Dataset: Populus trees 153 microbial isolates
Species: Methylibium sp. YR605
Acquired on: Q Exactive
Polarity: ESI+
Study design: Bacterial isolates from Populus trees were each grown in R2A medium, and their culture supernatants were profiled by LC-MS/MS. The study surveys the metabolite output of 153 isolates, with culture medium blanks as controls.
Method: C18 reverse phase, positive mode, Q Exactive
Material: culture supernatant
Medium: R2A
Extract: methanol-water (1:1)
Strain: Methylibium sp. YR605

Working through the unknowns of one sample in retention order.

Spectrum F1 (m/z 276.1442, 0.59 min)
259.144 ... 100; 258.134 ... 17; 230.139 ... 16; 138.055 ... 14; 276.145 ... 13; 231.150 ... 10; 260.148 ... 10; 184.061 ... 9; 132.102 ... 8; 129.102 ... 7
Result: Ion formula probably C12H22NO6+. A better scan would help confirm this.

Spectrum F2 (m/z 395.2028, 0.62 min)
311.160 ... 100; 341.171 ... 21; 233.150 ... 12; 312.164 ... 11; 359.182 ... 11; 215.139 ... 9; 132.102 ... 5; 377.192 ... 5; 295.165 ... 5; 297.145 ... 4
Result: C16H31N2O9+; most likely C16H30N2O9 as [M+H]+. No structure assigned. Likely class: Carboxylic acids and derivatives.
Assigned peaks: 377.192: C16H29N2O8+ (H2O lost); 359.182: C16H27N2O7+ (2 H2O lost); 341.171: C16H25N2O6+ (3 H2O lost); 311.160: C15H23N2O5+ (CH8O4 lost); 297.145: C14H21N2O5+ (C2H10O4 lost); 295.165: C15H23N2O4+; 233.150: C10H21N2O4+; 215.139: C10H19N2O3+; 132.102: C6H14NO2+

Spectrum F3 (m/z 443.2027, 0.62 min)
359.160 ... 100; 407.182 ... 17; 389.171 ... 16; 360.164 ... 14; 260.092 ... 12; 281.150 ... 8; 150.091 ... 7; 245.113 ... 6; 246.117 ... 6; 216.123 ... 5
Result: Ion formula probably C20H31N2O9+.
Assigned peaks: 407.182: C20H27N2O7+ (2 H2O lost); 389.171: C20H25N2O6+ (3 H2O lost); 359.160: C19H23N2O5+ (CH8O4 lost); 281.150: C14H21N2O4+; 245.113: C10H17N2O5+; 216.123: C10H18NO4+; 150.091: C9H12NO+

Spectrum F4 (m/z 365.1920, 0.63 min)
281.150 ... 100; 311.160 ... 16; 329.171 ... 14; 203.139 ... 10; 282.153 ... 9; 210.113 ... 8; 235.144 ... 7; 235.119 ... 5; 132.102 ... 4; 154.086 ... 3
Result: C15H29N2O8+; most likely C15H28N2O8 as [M+H]+. No structure assigned.
Assigned peaks: 329.171: C15H25N2O6+ (2 H2O lost); 311.160: C15H23N2O5+ (3 H2O lost); 281.150: C14H21N2O4+ (CH8O4 lost); 235.144: C13H19N2O2+; 203.139: C9H19N2O3+

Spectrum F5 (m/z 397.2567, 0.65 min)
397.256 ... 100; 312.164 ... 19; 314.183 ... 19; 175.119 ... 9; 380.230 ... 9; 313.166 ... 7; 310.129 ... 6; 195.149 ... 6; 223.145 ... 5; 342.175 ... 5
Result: Ion formula probably C18H33N6O4+.
Assigned peaks: 397.256: C18H33N6O4+ precursor; 380.230: C18H30N5O4+ (NH3 lost); 314.183: C13H24N5O4+ (C5H9N lost); 223.145: C12H19N2O2+; 195.149: C11H19N2O+; 175.119: C6H15N4O2+

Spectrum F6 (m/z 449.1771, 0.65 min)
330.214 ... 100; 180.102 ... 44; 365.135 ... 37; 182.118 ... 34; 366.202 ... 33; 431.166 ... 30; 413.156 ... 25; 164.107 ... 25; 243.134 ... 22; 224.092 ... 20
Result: C18H29N2O11+; most likely C18H28N2O11 as [M+H]+. No structure assigned. A better scan would help confirm this.
Assigned peaks: 431.166: C18H27N2O10+ (H2O lost); 413.156: C18H25N2O9+ (2 H2O lost); 365.135: C17H21N2O7+ (CH8O4 lost); 243.134: C11H19N2O4+; 224.092: C11H14NO4+; 182.118: C10H16NO2+; 180.102: C10H14NO2+; 164.107: C10H14NO+

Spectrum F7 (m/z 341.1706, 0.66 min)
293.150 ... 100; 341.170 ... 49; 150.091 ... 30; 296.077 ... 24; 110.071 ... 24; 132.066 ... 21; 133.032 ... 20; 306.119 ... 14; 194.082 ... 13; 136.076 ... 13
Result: C16H25N2O6+; most likely C16H24N2O6 as [M+H]+. No structure assigned.
Assigned peaks: 341.170: C16H25N2O6+ precursor; 293.150: C15H21N2O4+ (CH4O2 lost); 194.082: C10H12NO3+; 150.091: C9H12NO+; 136.076: C8H10NO+; 132.066: C5H10NO3+

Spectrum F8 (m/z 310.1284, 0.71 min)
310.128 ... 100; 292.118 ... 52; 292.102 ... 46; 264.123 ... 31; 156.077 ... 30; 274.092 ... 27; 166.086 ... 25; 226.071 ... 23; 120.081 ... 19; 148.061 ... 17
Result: C15H20NO6+; most likely C15H19NO6 as [M+H]+. No structure assigned.
Assigned peaks: 310.128: C15H20NO6+ precursor; 292.118: C15H18NO5+ (H2O lost); 264.123: C14H18NO4+ (CH2O2 lost); 226.071: C10H12NO5+ (C5H8O lost); 166.086: C9H12NO2+; 148.061: C5H10NO4+; 120.081: C8H10N+
